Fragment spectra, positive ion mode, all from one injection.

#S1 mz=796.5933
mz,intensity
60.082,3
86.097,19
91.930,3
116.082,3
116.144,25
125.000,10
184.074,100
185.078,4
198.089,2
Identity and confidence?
Low-mass fragments fit 116.144 C7H18N+, 86.097 C5H12N+. Retention time: 686 s.

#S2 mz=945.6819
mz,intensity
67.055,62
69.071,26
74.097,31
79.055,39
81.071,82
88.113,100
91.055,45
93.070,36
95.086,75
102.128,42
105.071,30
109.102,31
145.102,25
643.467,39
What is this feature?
Low-mass fragments fit 109.102 C8H13+, 105.071 C8H9+, 102.128 C6H16N+, 95.086 C7H11+, 93.070 C7H9+, 91.055 C7H7+, 88.113 C5H14N+, 81.071 C6H9+, 79.055 C6H7+, 74.097 C4H12N+, 69.071 C5H9+, 67.055 C5H7+. Commonly read as 91.055 (benzyl or tropylium), though other structures fit. Retention time: 910 s.

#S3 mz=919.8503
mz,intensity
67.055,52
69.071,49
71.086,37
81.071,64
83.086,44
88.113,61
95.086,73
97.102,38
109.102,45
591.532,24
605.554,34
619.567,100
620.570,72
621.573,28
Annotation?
Best ion formula, uncertain: C57H111N2O6+. Another ion of the same compound would help confirm this. Estimated probability 0.79. Retention time: 1036 s.
Peak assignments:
  m/z 67.055 C5H7+
  m/z 69.071 C5H9+
  m/z 71.086 C5H11+
  m/z 81.071 C6H9+
  m/z 83.086 C6H11+
  m/z 88.113 C5H14N+
  m/z 95.086 C7H11+
  m/z 97.102 C7H13+
  m/z 109.102 C8H13+
  m/z 591.532 C33H71N2O6+
  m/z 620.570 C39H74NO4+

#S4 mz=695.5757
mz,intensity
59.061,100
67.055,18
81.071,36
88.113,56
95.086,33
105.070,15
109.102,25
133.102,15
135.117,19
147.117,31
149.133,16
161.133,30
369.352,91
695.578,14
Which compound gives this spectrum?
Best ion formula, uncertain: C47H76NaO2+. Estimated probability 0.69. Retention time: 900 s.
Peak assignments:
  m/z 67.055 C5H7+
  m/z 81.071 C6H9+
  m/z 95.086 C7H11+
  m/z 105.070 C8H9+
  m/z 109.102 C8H13+
  m/z 133.102 C10H13+
  m/z 135.117 C10H15+
  m/z 147.117 C11H15+
  m/z 149.133 C11H17+
  m/z 161.133 C12H17+
  m/z 695.578 C47H76NaO2+ precursor

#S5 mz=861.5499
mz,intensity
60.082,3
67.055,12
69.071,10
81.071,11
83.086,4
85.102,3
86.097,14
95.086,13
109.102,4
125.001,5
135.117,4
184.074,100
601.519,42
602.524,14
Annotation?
Low-mass fragments fit 95.086 C7H11+, 86.097 C5H12N+, 81.071 C6H9+, 69.071 C5H9+, 67.055 C5H7+. Retention time: 647 s.

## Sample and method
Source: Homo sapiens
MS platform: Q-Exactive
Preparation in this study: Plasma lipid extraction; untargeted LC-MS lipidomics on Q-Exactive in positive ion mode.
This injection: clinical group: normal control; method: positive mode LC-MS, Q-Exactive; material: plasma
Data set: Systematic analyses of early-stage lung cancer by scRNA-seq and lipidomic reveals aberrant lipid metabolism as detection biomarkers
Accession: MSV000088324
